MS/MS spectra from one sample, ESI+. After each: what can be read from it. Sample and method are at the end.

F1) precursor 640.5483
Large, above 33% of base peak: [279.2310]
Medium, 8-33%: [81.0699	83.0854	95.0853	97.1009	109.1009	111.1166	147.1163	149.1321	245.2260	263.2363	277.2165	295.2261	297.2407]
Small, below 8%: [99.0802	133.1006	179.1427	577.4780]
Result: Ion formula probably C38H74NO6+. Elutes at 7.3 min.
Fragment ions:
81.0699 C6H9+
83.0854 C6H11+
95.0853 C7H11+
97.1009 C7H13+
99.0802 C6H11O+
109.1009 C8H13+
111.1166 C8H15+
133.1006 C10H13+
147.1163 C11H15+
149.1321 C11H17+
179.1427 C12H19O+
245.2260 C18H29+
263.2363 C18H31O+
277.2165 C18H29O2+
279.2310 C18H31O2+
295.2261 C18H31O3+
297.2407 C18H33O3+

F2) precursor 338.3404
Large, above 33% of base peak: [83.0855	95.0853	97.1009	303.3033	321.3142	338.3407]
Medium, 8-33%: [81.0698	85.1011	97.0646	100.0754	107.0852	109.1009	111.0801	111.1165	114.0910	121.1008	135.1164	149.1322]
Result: Ion C22H44NO+, likely [M+H]+ of C22H43NO; structure open. Class: Fatty Acyls. Elutes at 7.3 min.
Fragment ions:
81.0698 C6H9+
83.0855 C6H11+
85.1011 C6H13+
95.0853 C7H11+
97.0646 C6H9O+
97.1009 C7H13+
100.0754 C5H10NO+
107.0852 C8H11+
109.1009 C8H13+
111.0801 C7H11O+
111.1165 C8H15+
114.0910 C6H12NO+
121.1008 C9H13+
135.1164 C10H15+
149.1322 C11H17+
303.3033 C22H39+ (H2O + NH3 lost)
321.3142 C22H41O+ (NH3 lost)
338.3407 C22H44NO+ precursor

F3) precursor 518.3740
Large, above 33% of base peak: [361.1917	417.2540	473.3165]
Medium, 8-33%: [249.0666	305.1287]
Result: Tentative formulas, best first: C31H53NO3P+ (score 0.19, explains 100%). Mass differences fit C2H7N to 473.3165. Elutes at 7.3 min.

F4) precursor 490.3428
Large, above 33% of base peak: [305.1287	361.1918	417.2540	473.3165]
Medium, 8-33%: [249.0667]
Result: Ion formula probably C29H49NO3P+. Class: Benzene and substituted derivatives. Elutes at 7.3 min.
Fragment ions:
249.0667 C13H14O3P+
305.1287 C17H22O3P+
361.1918 C21H30O3P+
417.2540 C25H38O3P+ (C4H11N lost)
473.3165 C29H46O3P+ (NH3 lost)
Ranked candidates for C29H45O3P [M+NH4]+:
bis(2,4-ditert-butylphenyl) methyl phosphite, COP(Oc1ccc(C(C)(C)C)cc1C(C)(C)C)Oc1ccc(C(C)(C)C)cc1C(C)(C)C (30%)
CC(C)(C)c1ccc(OP(C)(=O)Oc2ccc(C(C)(C)C)cc2C(C)(C)C)c(C(C)(C)C)c1 (11%)
none of these (59%)

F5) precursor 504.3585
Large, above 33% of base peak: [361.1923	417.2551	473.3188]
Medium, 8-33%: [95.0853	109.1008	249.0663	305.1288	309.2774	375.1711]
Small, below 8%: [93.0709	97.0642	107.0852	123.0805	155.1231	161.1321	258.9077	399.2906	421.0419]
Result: Tentative formulas, best first: C30H51NO3P+ (score 0.16, explains 82%). Mass differences fit CH5N to 473.3188. Small ions: 161.1321 C12H17+, 123.0805 C8H11O+, 109.1008 C8H13+, 107.0852 C8H11+, 95.0853 C7H11+. Elutes at 7.4 min.

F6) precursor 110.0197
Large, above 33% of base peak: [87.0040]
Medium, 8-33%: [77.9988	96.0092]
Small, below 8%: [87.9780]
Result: Likely magnesium adduct ion: MgC2H4N3O+. A better scan would help confirm this. Elutes at 7.4 min.

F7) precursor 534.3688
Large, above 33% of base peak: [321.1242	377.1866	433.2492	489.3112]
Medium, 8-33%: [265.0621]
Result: Tentative formulas, best first: C31H53NO4P+ (score 0.38, explains 90%). Mass differences fit C2H7N to 489.3112. Elutes at 7.4 min.

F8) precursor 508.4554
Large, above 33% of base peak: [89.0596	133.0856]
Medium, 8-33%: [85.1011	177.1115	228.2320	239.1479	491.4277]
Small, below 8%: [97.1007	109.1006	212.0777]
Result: [M+NH4]+ of C28H58O6; a weak lead is 2-[2-[2-[2-(2-octadecoxyethoxy)ethoxy]ethoxy]ethoxy]ethanol, CCCCCCCCCCCCCCCCCCOCCOCCOCCOCCOCCO or something close to it. Class: Organooxygen compounds. Elutes at 7.5 min.
Fragment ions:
85.1011 C6H13+
97.1007 C7H13+
109.1006 C8H13+
228.2320 C14H30NO+
239.1479 C10H23O6+
491.4277 C28H59O6+ (NH3 lost)
Ranked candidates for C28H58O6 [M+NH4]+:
2-[2-[2-[2-(2-octadecoxyethoxy)ethoxy]ethoxy]ethoxy]ethanol, CCCCCCCCCCCCCCCCCCOCCOCCOCCOCCOCCO (59%)
none of these (41%)

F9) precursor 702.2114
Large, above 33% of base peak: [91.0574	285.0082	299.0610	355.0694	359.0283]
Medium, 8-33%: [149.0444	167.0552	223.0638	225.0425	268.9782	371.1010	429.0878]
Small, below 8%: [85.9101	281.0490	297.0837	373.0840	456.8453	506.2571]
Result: Reads as siloxane background ion. Elutes at 7.5 min.

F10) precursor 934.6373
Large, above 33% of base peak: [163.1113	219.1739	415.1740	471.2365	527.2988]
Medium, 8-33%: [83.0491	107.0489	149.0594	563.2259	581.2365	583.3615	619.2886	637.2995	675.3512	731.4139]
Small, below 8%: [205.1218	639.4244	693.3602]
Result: [M+NH4]+ of C56H84O10, probably CC(C)(C)c1cc(CCC(=O)OCC(CO)(COC(=O)CCc2cc(C(C)(C)C)c(O)c(C(C)(C)C)c2)COC(=O)CCc2cc(C(C)(C)C)c(O)c(C(C)(C)C)c2)cc(C(C)(C)C)c1O. Elutes at 7.5 min.
Fragment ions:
83.0491 C5H7O+
107.0489 C7H7O+ hydroxybenzyl
149.0594 C9H9O2+
163.1113 C11H15O+
205.1218 C13H17O2+
219.1739 C15H23O+ from *Cc1cc(C(C)(C)C)c(O)c(C(C)(C)C)c1
415.1740 C23H27O7+
471.2365 C27H35O7+
527.2988 C31H43O7+
581.2365 C32H37O10+
583.3615 C35H51O7+
637.2995 C36H45O10+
639.4244 C39H59O7+
693.3602 C40H53O10+
Ranked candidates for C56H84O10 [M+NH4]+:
CC(C)(C)c1cc(CCC(=O)OCC(CO)(COC(=O)CCc2cc(C(C)(C)C)c(O)c(C(C)(C)C)c2)COC(=O)CCc2cc(C(C)(C)C)c(O)c(C(C)(C)C)c2)cc(C(C)(C)C)c1O (75%)
none of these (25%)

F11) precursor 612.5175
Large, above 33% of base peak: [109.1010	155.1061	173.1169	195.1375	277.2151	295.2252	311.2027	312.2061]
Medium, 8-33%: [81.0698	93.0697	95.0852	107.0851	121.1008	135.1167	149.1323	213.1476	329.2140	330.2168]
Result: Ion formula probably C36H70NO6+. Elutes at 7.5 min.
Fragment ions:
81.0698 C6H9+
93.0697 C7H9+
95.0852 C7H11+
107.0851 C8H11+
109.1010 C8H13+
121.1008 C9H13+
135.1167 C10H15+
149.1323 C11H17+
155.1061 C9H15O2+
173.1169 C9H17O3+
195.1375 C12H19O2+
213.1476 C12H21O3+
277.2151 C18H29O2+
295.2252 C18H31O3+
330.2168 C21H30O3+•

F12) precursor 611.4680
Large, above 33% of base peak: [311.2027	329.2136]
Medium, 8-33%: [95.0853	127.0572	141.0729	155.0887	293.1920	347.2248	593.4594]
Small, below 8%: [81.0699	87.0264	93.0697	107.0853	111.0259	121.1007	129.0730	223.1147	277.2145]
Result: Tentative formulas, best first: C36H67O5S+ (score 0.42, explains 100%). Mass differences fit H2O to 593.4594. Small ions: 121.1007 C9H13+, 107.0853 C8H11+, 95.0853 C7H11+, 93.0697 C7H9+, 81.0699 C6H9+. Elutes at 7.6 min.

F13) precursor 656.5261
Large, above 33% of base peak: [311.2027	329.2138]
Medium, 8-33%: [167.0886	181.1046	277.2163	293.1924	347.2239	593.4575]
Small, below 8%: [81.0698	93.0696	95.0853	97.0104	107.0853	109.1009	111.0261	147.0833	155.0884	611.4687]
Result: Tentative formulas, best first: C38H74NO5S+ (score 0.11, explains 100%). Small ions: 107.0853 C8H11+, 95.0853 C7H11+, 93.0696 C7H9+, 81.0698 C6H9+. Elutes at 7.6 min.

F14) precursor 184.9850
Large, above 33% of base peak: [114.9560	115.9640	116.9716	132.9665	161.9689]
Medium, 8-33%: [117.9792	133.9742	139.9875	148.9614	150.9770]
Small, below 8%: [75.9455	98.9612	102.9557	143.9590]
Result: Reads as inorganic or metal-containing ion. Elutes at 7.6 min.

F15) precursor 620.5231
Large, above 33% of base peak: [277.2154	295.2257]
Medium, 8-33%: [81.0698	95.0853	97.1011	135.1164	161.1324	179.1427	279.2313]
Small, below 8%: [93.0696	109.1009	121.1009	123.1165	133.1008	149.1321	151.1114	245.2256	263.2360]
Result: Tentative formulas, best first: C38H70NO5+ (score 0.89, explains 100%). The first would be C38H66O5 as [M+NH4]+. Under C38H70NO5+: main product ions: 295.2257 C18H31O3+, 279.2313 C18H31O2+, 277.2154 C18H29O2+, 263.2360 C18H31O+, 245.2256 C18H29+, 179.1427 C12H19O+, 161.1324 C12H17+, 151.1114 C10H15O+, 149.1321 C11H17+, 135.1164 C10H15+, 133.1008 C10H13+, 123.1165 C9H15+, 121.1009 C9H13+, 109.1009 C8H13+, 97.1011 C7H13+, 95.0853 C7H11+, 93.0696 C7H9+, 81.0698 C6H9+. Elutes at 7.6 min.

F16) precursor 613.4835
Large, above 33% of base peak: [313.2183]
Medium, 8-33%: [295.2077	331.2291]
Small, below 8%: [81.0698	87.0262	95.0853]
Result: Tentative formulas, best first: C36H69O5S+ (score 0.35, explains 100%). Small ions: 95.0853 C7H11+, 81.0698 C6H9+. Elutes at 7.7 min.

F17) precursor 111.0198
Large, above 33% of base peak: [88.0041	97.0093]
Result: Ion formula probably C2H8O3P+. A better scan would help confirm this. Much of the strong signal is not assigned to this ion. Elutes at 7.7 min.

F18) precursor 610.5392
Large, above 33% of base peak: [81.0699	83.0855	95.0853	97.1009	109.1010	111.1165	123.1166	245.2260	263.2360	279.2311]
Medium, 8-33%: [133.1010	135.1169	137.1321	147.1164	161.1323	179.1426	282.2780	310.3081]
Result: Ion formula probably C37H72NO5+. A better scan would help confirm this. Elutes at 7.7 min.
Fragment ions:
81.0699 C6H9+
83.0855 C6H11+
95.0853 C7H11+
97.1009 C7H13+
109.1010 C8H13+
111.1165 C8H15+
123.1166 C9H15+
133.1010 C10H13+
135.1169 C10H15+
137.1321 C10H17+
147.1164 C11H15+
161.1323 C12H17+
179.1426 C12H19O+
245.2260 C18H29+
263.2360 C18H31O+
279.2311 C18H31O2+
282.2780 C18H36NO+

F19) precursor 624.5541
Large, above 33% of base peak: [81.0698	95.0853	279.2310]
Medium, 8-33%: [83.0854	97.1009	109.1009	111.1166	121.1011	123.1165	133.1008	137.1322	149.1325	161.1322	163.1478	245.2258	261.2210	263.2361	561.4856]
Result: Ion formula probably C38H74NO5+. Elutes at 7.8 min.
Fragment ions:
81.0698 C6H9+
83.0854 C6H11+
95.0853 C7H11+
97.1009 C7H13+
109.1009 C8H13+
111.1166 C8H15+
121.1011 C9H13+
123.1165 C9H15+
133.1008 C10H13+
137.1322 C10H17+
149.1325 C11H17+
161.1322 C12H17+
163.1478 C12H19+
245.2258 C18H29+
261.2210 C18H29O+
263.2361 C18H31O+
279.2310 C18H31O2+
561.4856 C36H65O4+ (C2H9NO lost)

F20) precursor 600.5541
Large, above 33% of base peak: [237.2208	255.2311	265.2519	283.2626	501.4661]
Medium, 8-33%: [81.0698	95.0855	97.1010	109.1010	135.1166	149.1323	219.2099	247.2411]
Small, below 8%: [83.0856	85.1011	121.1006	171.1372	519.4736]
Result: [M+NH4]+ of C36H70O5; a weak lead is 12-(7-hydroxyoctadecanoyloxy)octadecanoic acid, CCCCCCCCCCCC(O)CCCCCC(=O)OC(CCCCCC)CCCCCCCCCCC(=O)O or something close to it. Class: Fatty Acyls. Elutes at 7.8 min.
Fragment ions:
81.0698 C6H9+
83.0856 C6H11+
85.1011 C6H13+
95.0855 C7H11+
97.1010 C7H13+
109.1010 C8H13+
121.1006 C9H13+
135.1166 C10H15+
149.1323 C11H17+
171.1372 C10H19O2+
219.2099 C16H27+
237.2208 C16H29O+
247.2411 C18H31+
255.2311 C16H31O2+
265.2519 C18H33O+
283.2626 C18H35O2+
501.4661 C34H61O2+ (C2H13NO3 lost)
Ranked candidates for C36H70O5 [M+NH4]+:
12-(12-hydroxyoctadecanoyloxy)octadecanoic acid, CCCCCCC(O)CCCCCCCCCCC(=O)OC(CCCCCC)CCCCCCCCCCC(=O)O (6%)
12-(7-hydroxyoctadecanoyloxy)octadecanoic acid, CCCCCCCCCCCC(O)CCCCCC(=O)OC(CCCCCC)CCCCCCCCCCC(=O)O (5%)
none of these (89%)

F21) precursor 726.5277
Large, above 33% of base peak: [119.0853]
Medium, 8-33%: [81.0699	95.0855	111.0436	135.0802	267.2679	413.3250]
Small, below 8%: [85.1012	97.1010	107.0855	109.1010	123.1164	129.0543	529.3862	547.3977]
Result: Tentative formulas, best first: C44H72NO7+ (score 0.81, explains 100%). The first would be C44H71NO7 as [M+H]+. Under C44H72NO7+: peaks explained: 547.3977 C33H55O6+, 529.3862 C33H53O5+, 413.3250 C24H45O5+, 267.2679 C18H35O+, 135.0802 C9H11O+, 129.0543 C6H9O3+, 123.1164 C9H15+, 119.0853 C9H11+, 111.0436 C6H7O2+, 109.1010 C8H13+, 107.0855 C8H11+, 97.1010 C7H13+, 95.0855 C7H11+, 85.1012 C6H13+, 81.0699 C6H9+. Elutes at 7.9 min.

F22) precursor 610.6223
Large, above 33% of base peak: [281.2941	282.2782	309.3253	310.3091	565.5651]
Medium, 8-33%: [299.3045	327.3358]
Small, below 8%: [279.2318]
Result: Tentative formulas, best first: C38H80N3O2+ (score 0.84, explains 100%). The first would be C38H79N3O2 as [M+H]+. Under C38H80N3O2+: peaks explained: 565.5651 C36H73N2O2+, 327.3358 C20H43N2O+, 310.3091 C20H40NO+, 309.3253 C20H41N2+, 299.3045 C18H39N2O+, 282.2782 C18H36NO+, 281.2941 C18H37N2+, 279.2318 C18H31O2+. Mass differences fit C2H7N to 565.5651. Elutes at 8.0 min.

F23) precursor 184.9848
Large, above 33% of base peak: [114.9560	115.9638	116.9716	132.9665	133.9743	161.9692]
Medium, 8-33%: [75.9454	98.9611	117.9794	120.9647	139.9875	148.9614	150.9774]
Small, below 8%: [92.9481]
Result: Reads as inorganic or metal-containing ion. Elutes at 8.0 min.

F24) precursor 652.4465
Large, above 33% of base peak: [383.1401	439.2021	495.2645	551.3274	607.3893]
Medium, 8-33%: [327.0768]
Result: Tentative formulas, best first: C40H63NO4P+ (score 0.23, explains 93%). Mass differences fit C2H7N to 607.3893. Elutes at 8.1 min.

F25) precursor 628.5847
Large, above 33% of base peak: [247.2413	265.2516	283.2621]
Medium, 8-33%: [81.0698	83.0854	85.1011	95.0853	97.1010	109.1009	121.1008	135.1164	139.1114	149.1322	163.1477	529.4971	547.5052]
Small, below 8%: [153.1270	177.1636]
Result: [M+NH4]+ of C38H74O5; a weak lead is (18-methoxy-18-oxooctadecan-7-yl) 12-methoxyoctadecanoate, CCCCCCC(CCCCCCCCCCC(=O)OC(CCCCCC)CCCCCCCCCCC(=O)OC)OC or something close to it. Class: Fatty Acyls. Elutes at 8.2 min.
Fragment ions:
81.0698 C6H9+
83.0854 C6H11+
85.1011 C6H13+
95.0853 C7H11+
97.1010 C7H13+
109.1009 C8H13+
121.1008 C9H13+
135.1164 C10H15+
139.1114 C9H15O+
149.1322 C11H17+
153.1270 C10H17O+
163.1477 C12H19+
177.1636 C13H21+
247.2413 C18H31+
265.2516 C18H33O+
283.2621 C18H35O2+
529.4971 C36H65O2+ (C2H13NO3 lost)
547.5052 C36H67O3+ (C2H11NO2 lost)
Ranked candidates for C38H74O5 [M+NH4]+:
(18-ethoxy-18-oxooctadecan-7-yl) 12-hydroxyoctadecanoate, CCCCCCC(O)CCCCCCCCCCC(=O)OC(CCCCCC)CCCCCCCCCCC(=O)OCC (10%)
(18-methoxy-18-oxooctadecan-7-yl) 12-methoxyoctadecanoate, CCCCCCC(CCCCCCCCCCC(=O)OC(CCCCCC)CCCCCCCCCCC(=O)OC)OC (5%)
none of these (85%)

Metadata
Sample origin: Homo sapiens
Mass spectrometer: Q Exactive
Preparation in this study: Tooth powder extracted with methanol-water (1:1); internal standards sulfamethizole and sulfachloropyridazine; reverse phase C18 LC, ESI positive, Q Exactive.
Extract: methanol-water (1:1)
Material: tooth powder
Clinical group: no disease reported
Method: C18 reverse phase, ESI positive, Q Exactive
Dataset: phase2 1000 teeth
Accession: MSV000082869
